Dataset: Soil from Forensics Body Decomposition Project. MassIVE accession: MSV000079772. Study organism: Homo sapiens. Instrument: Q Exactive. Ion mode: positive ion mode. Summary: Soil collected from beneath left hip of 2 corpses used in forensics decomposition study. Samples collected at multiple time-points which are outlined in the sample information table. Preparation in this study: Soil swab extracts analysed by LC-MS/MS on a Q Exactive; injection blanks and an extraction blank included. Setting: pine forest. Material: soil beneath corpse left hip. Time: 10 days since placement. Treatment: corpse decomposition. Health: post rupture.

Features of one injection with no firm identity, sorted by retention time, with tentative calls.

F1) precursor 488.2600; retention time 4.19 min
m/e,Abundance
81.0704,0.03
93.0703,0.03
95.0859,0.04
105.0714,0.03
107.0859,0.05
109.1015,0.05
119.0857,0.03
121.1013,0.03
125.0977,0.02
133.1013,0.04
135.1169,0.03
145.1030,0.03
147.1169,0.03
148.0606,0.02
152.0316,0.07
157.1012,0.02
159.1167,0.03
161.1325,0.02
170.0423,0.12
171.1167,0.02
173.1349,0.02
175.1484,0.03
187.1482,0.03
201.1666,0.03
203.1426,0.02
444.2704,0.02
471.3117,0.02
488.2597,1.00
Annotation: C25H39NNaO7+; most likely C25H39NO7 as [M+Na]+. No structure assigned. Another ion of the same compound would help confirm this.
Peak assignments: 488.2597 precursor | 444.2704 C24H39NNaO5+ (CO2 lost) | 203.1426 C14H19O+ | 187.1482 C14H19+ | 175.1484 C13H19+ | 171.1167 C13H15+ | 170.0423 C5H9NNaO4+ | 161.1325 C12H17+ | 157.1012 C12H13+ | 152.0316 C5H7NNaO3+ | 148.0606 C5H10NO4+ | 119.0857 C9H11+ | 109.1015 C8H13+ | 107.0859 C8H11+ | 95.0859 C7H11+ | 93.0703 C7H9+ | 81.0704 C6H9+

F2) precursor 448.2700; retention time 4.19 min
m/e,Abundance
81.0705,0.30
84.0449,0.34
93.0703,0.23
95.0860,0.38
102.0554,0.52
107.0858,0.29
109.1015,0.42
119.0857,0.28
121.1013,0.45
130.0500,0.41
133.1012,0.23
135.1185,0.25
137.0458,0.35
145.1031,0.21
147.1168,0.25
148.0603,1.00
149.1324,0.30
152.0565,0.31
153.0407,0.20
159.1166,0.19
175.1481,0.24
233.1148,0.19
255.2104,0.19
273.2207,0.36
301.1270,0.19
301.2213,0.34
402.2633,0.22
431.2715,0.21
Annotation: Ion formula probably C25H38NO6+.
Peak assignments: 402.2633 C24H36NO4+ (CH2O2 lost) | 273.2207 C19H29O+ (C6H9NO5 lost) | 255.2104 C19H27+ (C6H11NO6 lost) | 175.1481 C13H19+ | 153.0407 C4H9O6+ | 152.0565 C4H10NO5+ | 149.1324 C11H17+ | 148.0603 C5H10NO4+ | 137.0458 C4H9O5+ | 130.0500 C5H8NO3+ | 119.0857 C9H11+ | 109.1015 C8H13+ | 107.0858 C8H11+ | 102.0554 C4H8NO2+ | 95.0860 C7H11+ | 93.0703 C7H9+ | 84.0449 C4H6NO+ | 81.0705 C6H9+

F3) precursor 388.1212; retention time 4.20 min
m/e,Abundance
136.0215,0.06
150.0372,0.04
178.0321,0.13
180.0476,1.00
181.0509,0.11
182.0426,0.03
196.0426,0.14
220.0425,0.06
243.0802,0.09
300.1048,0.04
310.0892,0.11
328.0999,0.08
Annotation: Tentative formulas, best first: C20H22NO5S+, score 0.67. If right, neutral C20H21NO5S, [M+H]+. If C20H22NO5S+: assigned ions: 328.0999 C18H18NO3S+, 310.0892 C18H16NO2S+, 243.0802 C18H11O+, 220.0425 C11H10NO2S+, 196.0426 C9H10NO2S+, 180.0476 C9H10NOS+, 178.0321 C9H8NOS+, 150.0372 C8H8NS+, 136.0215 C7H6NS+.

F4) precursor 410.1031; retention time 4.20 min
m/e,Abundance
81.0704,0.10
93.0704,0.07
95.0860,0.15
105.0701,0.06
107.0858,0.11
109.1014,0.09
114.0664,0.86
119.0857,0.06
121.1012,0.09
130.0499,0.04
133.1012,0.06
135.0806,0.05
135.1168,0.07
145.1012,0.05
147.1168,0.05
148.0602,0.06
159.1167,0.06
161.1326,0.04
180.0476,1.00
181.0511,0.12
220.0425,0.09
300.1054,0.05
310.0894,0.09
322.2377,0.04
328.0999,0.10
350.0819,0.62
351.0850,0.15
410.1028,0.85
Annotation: Tentative formulas, best first: C17H20N3O7S+, score 0.18. Neutral losses: C2H4O2 to 350.0819. Small ions: 119.0857 C9H11+, 109.1014 C8H13+, 107.0858 C8H11+, 105.0701 C8H9+, 95.0860 C7H11+, 93.0704 C7H9+, 81.0704 C6H9+.

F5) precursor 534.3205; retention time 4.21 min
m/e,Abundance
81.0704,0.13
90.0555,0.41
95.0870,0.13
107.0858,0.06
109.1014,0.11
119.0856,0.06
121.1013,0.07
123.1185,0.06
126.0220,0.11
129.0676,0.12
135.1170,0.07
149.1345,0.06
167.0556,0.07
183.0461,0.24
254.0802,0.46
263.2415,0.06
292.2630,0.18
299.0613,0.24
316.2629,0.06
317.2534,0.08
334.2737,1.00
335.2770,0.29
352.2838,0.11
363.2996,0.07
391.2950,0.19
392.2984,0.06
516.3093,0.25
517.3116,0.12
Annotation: Neutral losses: H2O to 516.3093. Small ions: 119.0856 C9H11+, 109.1014 C8H13+, 107.0858 C8H11+, 90.0555 C3H8NO2+, 81.0704 C6H9+.

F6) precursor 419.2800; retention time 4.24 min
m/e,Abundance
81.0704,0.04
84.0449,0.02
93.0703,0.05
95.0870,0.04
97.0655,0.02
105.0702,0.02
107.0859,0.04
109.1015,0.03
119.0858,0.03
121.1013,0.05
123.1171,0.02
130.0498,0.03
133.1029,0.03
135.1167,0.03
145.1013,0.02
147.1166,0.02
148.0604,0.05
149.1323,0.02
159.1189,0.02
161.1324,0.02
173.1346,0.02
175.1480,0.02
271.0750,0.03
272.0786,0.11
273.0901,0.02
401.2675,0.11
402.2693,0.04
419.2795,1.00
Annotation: Small ions: 161.1324 C12H17+, 149.1323 C11H17+, 130.0498 C5H8NO3+, 123.1171 C9H15+, 119.0858 C9H11+, 109.1015 C8H13+, 107.0859 C8H11+, 105.0702 C8H9+, 97.0655 C6H9O+, 93.0703 C7H9+, 84.0449 C4H6NO+, 81.0704 C6H9+.

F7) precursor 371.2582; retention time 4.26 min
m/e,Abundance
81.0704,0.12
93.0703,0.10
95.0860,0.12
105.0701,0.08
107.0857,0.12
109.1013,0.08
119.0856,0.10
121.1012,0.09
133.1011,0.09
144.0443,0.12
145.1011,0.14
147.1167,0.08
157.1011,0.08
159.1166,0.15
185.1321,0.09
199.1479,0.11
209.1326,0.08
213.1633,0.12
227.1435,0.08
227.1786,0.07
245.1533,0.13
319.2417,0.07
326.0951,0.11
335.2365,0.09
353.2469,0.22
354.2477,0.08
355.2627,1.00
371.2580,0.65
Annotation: Composition C24H35O3+; not identified further. Likely class: Steroids and steroid derivatives.
Peak assignments: 371.2580 precursor | 353.2469 C24H33O2+ (H2O lost) | 335.2365 C24H31O+ (2 H2O lost) | 245.1533 C16H21O2+ (C8H14O lost) | 227.1786 C17H23+ (C7H12O3 lost) | 227.1435 C16H19O+ (C8H16O2 lost) | 213.1633 C16H21+ (C8H14O3 lost) | 209.1326 C16H17+ (C8H18O3 lost) | 199.1479 C15H19+ (C9H16O3 lost) | 185.1321 C14H17+ (C10H18O3 lost) | 157.1011 C12H13+ | 119.0856 C9H11+ | 109.1013 C8H13+ | 107.0857 C8H11+ | 105.0701 C8H9+ | 95.0860 C7H11+ | 93.0703 C7H9+ | 81.0704 C6H9+

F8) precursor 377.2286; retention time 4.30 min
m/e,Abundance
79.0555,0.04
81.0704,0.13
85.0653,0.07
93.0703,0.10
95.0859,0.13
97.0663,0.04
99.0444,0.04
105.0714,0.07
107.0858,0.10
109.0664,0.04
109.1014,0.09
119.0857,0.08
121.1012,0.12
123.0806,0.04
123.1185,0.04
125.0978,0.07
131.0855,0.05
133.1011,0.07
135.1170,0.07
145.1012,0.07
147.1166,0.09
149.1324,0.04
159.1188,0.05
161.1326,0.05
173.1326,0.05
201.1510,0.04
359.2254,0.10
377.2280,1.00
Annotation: Ion formula probably C20H34NaO5+. A better scan would help confirm this.
Peak assignments: 377.2280 precursor | 173.1326 C13H17+ | 161.1326 C12H17+ | 149.1324 C11H17+ | 131.0855 C10H11+ | 123.0806 C8H11O+ | 119.0857 C9H11+ | 109.1014 C8H13+ | 107.0858 C8H11+ | 99.0444 C5H7O2+ | 95.0859 C7H11+ | 93.0703 C7H9+ | 85.0653 C5H9O+ | 81.0704 C6H9+

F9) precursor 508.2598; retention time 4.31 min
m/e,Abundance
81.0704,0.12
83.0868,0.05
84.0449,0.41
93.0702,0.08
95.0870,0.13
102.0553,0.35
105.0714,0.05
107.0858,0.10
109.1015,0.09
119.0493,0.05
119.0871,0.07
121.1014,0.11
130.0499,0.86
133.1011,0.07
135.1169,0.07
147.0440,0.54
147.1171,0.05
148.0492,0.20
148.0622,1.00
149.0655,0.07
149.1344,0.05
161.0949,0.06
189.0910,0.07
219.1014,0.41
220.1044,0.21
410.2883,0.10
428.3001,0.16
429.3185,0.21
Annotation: Small ions: 130.0499 C5H8NO3+, 109.1015 C8H13+, 107.0858 C8H11+, 102.0553 C4H8NO2+, 93.0702 C7H9+, 84.0449 C4H6NO+, 81.0704 C6H9+. Often a marker: 84.0449 (glutamate or glutamine fragment); isomers are possible.

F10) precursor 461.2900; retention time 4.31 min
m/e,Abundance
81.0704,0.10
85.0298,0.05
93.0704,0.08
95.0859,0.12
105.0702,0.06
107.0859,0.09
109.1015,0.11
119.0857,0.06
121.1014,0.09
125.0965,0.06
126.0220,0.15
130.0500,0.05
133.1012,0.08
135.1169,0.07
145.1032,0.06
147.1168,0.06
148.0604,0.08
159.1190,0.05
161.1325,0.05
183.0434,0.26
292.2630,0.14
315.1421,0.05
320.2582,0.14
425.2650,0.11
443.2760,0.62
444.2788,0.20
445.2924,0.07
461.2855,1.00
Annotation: Small ions: 161.1325 C12H17+, 130.0500 C5H8NO3+, 119.0857 C9H11+, 109.1015 C8H13+, 107.0859 C8H11+, 105.0702 C8H9+, 95.0859 C7H11+, 93.0704 C7H9+, 81.0704 C6H9+.

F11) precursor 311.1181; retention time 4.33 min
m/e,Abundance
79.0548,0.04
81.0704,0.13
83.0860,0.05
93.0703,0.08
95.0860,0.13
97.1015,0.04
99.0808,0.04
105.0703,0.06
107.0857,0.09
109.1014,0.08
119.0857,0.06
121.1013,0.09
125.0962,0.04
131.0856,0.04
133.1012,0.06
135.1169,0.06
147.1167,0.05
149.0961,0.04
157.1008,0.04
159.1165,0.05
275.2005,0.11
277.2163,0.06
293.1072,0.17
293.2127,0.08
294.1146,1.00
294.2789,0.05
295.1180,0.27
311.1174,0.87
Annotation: Tentative formulas, best first: C21H15N2O+, score 0.55. If right, neutral C21H14N2O, [M+H]+. If C21H15N2O+: peaks explained: 293.1072 C21H13N2+, 79.0548 C6H7+. Neutral losses: H2O to 293.1072.

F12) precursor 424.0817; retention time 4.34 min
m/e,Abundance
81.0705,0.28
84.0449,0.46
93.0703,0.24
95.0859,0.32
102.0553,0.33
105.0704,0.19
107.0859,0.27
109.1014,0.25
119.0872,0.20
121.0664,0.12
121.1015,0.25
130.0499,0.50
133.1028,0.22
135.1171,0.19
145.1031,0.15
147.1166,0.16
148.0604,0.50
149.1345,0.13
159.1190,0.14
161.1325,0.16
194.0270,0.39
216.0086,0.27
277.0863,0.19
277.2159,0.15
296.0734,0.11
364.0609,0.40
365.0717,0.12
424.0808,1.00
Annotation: Neutral losses: C2H4O2 to 364.0609. Small ions: 161.1325 C12H17+, 130.0499 C5H8NO3+, 109.1014 C8H13+, 107.0859 C8H11+, 105.0704 C8H9+, 102.0553 C4H8NO2+, 95.0859 C7H11+, 93.0703 C7H9+, 84.0449 C4H6NO+, 81.0705 C6H9+. Often a marker: 84.0449 (glutamate or glutamine fragment); isomers are possible.

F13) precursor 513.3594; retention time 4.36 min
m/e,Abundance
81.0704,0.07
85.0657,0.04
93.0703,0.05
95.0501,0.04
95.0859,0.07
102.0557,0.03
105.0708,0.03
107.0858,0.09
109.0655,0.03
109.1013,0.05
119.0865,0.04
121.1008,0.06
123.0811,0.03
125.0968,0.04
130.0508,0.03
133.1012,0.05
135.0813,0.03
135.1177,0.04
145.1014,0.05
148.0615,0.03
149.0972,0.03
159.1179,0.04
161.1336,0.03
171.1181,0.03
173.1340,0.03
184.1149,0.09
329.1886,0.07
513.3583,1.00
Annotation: Small ions: 173.1340 C13H17+, 171.1181 C13H15+, 161.1336 C12H17+, 149.0972 C10H13O+, 135.0813 C9H11O+, 130.0508 C5H8NO3+, 125.0968 C8H13O+, 123.0811 C8H11O+, 119.0865 C9H11+, 109.1013 C8H13+, 109.0655 C7H9O+, 107.0858 C8H11+, 105.0708 C8H9+, 102.0557 C4H8NO2+, 95.0859 C7H11+, 95.0501 C6H7O+, 93.0703 C7H9+, 85.0657 C5H9O+, 81.0704 C6H9+.

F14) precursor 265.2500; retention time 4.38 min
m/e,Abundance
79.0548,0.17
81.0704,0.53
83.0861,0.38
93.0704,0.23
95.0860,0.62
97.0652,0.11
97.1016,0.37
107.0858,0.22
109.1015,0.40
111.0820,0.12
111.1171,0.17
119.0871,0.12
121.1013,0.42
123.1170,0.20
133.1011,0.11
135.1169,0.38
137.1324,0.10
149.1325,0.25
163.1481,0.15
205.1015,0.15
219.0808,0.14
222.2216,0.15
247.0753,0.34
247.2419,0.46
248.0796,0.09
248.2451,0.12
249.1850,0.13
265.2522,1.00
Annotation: Composition C18H33O+; not identified further.
Peak assignments: 265.2522 precursor | 247.2419 C18H31+ (H2O lost) | 163.1481 C12H19+ (C6H14O lost) | 149.1325 C11H17+ (C7H16O lost) | 137.1324 C10H17+ (C8H16O lost) | 123.1170 C9H15+ (C9H18O lost) | 111.1171 C8H15+ (C10H18O lost) | 109.1015 C8H13+ (C10H20O lost) | 107.0858 C8H11+ (C10H22O lost) | 97.1016 C7H13+ (C11H20O lost) | 97.0652 C6H9O+ (C12H24 lost) | 95.0860 C7H11+ (C11H22O lost) | 93.0704 C7H9+ (C11H24O lost) | 83.0861 C6H11+ (C12H22O lost) | 81.0704 C6H9+ (C12H24O lost) | 79.0548 C6H7+ (C12H26O lost)

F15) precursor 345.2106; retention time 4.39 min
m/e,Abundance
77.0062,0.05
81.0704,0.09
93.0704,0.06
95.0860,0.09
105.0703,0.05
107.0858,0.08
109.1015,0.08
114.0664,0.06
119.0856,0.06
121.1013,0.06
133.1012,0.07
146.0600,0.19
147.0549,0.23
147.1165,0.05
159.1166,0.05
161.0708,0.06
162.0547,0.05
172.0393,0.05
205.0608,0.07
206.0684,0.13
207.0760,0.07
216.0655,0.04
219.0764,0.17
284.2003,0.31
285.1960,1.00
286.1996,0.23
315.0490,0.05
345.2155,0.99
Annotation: Small ions: 119.0856 C9H11+, 109.1015 C8H13+, 107.0858 C8H11+, 95.0860 C7H11+, 93.0704 C7H9+, 81.0704 C6H9+.
